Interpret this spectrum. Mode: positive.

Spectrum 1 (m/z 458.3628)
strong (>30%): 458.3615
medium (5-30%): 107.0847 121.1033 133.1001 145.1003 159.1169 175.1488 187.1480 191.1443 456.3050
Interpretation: Ion formula probably C29H48NO3+. tR 5.0 min.

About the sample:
Species: Ceratotherium simum simum
Acquired on: maXis
Preparation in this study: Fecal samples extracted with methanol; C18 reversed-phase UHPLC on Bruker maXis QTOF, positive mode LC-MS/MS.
Material: feces
Extract: methanol
Method: C18 UHPLC, Bruker maXis QTOF, positive mode
Title: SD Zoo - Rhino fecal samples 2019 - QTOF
